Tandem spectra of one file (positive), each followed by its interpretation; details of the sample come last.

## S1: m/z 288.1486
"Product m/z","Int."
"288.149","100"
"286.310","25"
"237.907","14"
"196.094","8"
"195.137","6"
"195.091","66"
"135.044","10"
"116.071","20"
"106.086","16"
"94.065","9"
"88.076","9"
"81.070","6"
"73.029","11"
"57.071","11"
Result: [M+H]+ of C19H17N3; a weak lead is C.I. Basic Red 9, N=C1C=CC(=C(c2ccc(N)cc2)c2ccc(N)cc2)C=C1 or something close to it. Elutes at 2494 s.

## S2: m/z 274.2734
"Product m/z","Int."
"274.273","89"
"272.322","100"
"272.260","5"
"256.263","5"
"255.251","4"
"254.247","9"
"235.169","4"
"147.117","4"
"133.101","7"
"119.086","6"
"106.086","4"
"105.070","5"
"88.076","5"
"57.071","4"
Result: Ion formula C16H36NO2+; adduct and structure open. This scan alone may not settle the call. Elutes at 2494 s.

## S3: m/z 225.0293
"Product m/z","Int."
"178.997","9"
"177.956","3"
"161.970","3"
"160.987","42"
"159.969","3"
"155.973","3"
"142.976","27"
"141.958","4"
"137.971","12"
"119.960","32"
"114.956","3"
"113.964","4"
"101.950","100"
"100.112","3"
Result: Likely inorganic or metal-containing ion. (p = 0.80). Elutes at 2496 s.

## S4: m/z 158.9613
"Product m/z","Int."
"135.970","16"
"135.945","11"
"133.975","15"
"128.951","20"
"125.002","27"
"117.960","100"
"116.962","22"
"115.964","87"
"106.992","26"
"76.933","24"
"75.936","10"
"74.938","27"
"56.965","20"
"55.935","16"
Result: Likely inorganic or metal-containing ion. (p = 0.80). Elutes at 2497 s.

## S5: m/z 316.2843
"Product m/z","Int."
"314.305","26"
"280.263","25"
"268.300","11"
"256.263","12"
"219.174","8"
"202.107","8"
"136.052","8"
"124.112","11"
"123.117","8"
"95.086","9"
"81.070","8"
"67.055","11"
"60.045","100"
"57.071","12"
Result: C18H38NO3+; most likely C18H37NO3 as [M+H]+. No structure assigned. (p = 0.89). Elutes at 2501 s.
Peak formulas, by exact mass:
- 280.263: C18H34NO+ (2 H2O lost)
- 124.112: C8H14N+
- 123.117: C9H15+
- 95.086: C7H11+
- 81.070: C6H9+
- 67.055: C5H7+
- 60.045: C2H6NO+
- 57.071: C4H9+

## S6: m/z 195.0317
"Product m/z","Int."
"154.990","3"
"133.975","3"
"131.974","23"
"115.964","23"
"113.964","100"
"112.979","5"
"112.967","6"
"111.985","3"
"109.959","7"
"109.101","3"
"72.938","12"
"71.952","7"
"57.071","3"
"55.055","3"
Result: Likely inorganic or metal-containing ion. (p = 0.80). Elutes at 2497 s.

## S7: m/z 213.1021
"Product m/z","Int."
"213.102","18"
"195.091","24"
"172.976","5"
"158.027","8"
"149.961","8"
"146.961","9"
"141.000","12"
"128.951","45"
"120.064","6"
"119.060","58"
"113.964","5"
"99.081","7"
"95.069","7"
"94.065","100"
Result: [M+H]+ of C13H12N2O, probably 1,3-Diphenylurea, O=C(Nc1ccccc1)Nc1ccccc1. (p = 0.73). Elutes at 2502 s.
Chance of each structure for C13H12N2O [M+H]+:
- 1,3-Diphenylurea, O=C(Nc1ccccc1)Nc1ccccc1, p=73%
- other, p=27%
Peak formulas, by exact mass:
- 213.102: precursor
- 195.091: C13H11N2+ (H2O lost)
- 119.060: C7H7N2+ (C6H6O lost)
- 94.065: C6H8N+ from *Nc1ccccc1

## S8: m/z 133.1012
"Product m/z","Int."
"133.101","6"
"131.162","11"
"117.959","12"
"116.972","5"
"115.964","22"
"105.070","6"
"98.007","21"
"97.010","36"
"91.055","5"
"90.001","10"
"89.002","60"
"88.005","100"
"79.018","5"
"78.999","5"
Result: Ion formula C10H13+; adduct and structure open. May be an in-source fragment. Some main peaks are unassigned, so the spectrum may be mixed. Elutes at 2499 s.

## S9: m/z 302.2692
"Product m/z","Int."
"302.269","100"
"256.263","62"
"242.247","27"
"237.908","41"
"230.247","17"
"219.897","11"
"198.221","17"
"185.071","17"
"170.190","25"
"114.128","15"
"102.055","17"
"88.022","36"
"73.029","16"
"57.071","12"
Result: Best ion formula, uncertain: C17H36NO3+. Elutes at 2504 s.

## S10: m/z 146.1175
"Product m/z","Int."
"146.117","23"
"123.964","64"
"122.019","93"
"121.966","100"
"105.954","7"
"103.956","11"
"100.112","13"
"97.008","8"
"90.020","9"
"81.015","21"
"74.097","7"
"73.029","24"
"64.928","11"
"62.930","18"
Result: Best ion formula, uncertain: C7H16NO2+. Some main peaks are unassigned, so the spectrum may be mixed. Elutes at 2503 s.

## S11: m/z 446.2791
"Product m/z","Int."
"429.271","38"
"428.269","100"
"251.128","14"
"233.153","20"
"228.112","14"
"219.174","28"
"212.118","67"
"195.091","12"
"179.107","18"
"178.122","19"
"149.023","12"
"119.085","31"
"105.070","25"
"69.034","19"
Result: Precursor loses H2O to 428.269. Low-mass fragments fit 149.023 C8H5O3+, 119.085 C9H11+, 105.070 C8H9+, 69.034 C4H5O+. Elutes at 2494 s.

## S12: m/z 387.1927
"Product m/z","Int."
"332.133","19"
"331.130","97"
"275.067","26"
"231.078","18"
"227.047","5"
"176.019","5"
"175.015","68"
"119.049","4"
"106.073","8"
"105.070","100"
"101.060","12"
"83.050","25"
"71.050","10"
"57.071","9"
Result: Precursor loses C4H8 to 331.130. Low-mass fragments fit 105.070 C8H9+, 101.060 C5H9O2+, 83.050 C5H7O+, 71.050 C4H7O+. Elutes at 2498 s.

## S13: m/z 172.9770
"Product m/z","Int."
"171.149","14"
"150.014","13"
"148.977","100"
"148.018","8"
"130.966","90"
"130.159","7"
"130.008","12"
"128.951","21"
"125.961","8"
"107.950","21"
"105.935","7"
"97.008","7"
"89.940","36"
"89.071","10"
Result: Likely inorganic or metal-containing ion. (p = 0.80). Elutes at 2491 s.

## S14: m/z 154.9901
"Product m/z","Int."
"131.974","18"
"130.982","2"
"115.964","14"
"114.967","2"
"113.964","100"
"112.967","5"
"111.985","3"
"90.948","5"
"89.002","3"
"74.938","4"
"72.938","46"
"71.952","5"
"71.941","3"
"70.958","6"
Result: Likely inorganic or metal-containing ion. (p = 0.80). Elutes at 2495 s.

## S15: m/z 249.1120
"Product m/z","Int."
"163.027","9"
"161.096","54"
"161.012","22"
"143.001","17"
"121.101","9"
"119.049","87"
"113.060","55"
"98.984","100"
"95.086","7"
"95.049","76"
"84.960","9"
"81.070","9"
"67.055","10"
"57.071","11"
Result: C14H17O4+; most likely C14H16O4 as [M+H]+. No structure assigned. (p = 0.72). Elutes at 2498 s.
Peak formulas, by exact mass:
- 161.096: C11H13O+ (C3H4O3 lost)
- 121.101: C9H13+
- 119.049: C8H7O+
- 113.060: C6H9O2+
- 95.086: C7H11+
- 95.049: C6H7O+
- 81.070: C6H9+
- 67.055: C5H7+
- 57.071: C4H9+

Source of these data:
Sample origin: Nelumbo nucifera
Instrument: Q Exactive
Study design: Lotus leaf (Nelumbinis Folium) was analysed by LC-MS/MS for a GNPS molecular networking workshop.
Run details: material: leaf; method: Q Exactive
Title: Workshop molecular network
Accession: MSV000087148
